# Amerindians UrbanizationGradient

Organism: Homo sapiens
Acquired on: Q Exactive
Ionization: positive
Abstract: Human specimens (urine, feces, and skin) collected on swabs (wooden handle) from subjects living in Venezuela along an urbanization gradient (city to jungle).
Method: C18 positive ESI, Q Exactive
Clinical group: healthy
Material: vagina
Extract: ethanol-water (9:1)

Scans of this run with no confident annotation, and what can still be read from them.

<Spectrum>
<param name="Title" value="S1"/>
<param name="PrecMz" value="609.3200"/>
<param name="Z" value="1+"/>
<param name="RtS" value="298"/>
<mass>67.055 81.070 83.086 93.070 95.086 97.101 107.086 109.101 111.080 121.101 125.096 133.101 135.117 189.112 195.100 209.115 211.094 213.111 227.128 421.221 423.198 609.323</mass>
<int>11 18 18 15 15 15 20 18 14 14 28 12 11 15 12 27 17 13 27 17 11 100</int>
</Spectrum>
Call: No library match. Formula: undetermined. By mass alone: 135.117 C10H15+, 109.101 C8H13+, 107.086 C8H11+, 97.101 C7H13+, 95.086 C7H11+, 93.070 C7H9+, 83.086 C6H11+, 81.070 C6H9+, 67.055 C5H7+.

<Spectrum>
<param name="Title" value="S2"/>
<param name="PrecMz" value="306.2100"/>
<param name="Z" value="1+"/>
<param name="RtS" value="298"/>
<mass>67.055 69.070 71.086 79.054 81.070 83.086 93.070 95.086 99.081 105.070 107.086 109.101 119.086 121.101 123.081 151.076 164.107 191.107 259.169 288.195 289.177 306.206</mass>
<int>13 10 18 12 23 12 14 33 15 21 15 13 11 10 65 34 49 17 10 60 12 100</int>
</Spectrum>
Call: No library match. Formula: undetermined. By mass alone: 105.070 C8H9+, 99.081 C6H11O+, 95.086 C7H11+, 93.070 C7H9+, 83.086 C6H11+, 81.070 C6H9+, 79.054 C6H7+, 71.086 C5H11+, 69.070 C5H9+, 67.055 C5H7+.

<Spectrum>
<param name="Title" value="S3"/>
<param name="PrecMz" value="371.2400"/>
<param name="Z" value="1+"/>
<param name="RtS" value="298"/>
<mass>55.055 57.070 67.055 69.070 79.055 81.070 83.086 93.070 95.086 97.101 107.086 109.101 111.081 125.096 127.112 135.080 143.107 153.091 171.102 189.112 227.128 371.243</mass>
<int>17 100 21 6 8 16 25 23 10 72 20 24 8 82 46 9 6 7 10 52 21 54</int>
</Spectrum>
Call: Ion formula probably C20H35O6+.
Annotated peaks: 55.055 = C4H7+; 57.070 = C4H9+; 67.055 = C5H7+; 69.070 = C5H9+; 79.055 = C6H7+; 81.070 = C6H9+; 83.086 = C6H11+; 93.070 = C7H9+; 95.086 = C7H11+; 97.101 = C7H13+; 107.086 = C8H11+; 109.101 = C8H13+; 111.081 = C7H11O+; 127.112 = C8H15O+; 143.107 = C8H15O2+; 153.091 = C9H13O2+; 171.102 = C9H15O3+; 189.112 = C9H17O4+ (loss of C11H18O2); 227.128 = C12H19O4+ (loss of C8H16O2); 371.243 = C20H35O6+ precursor
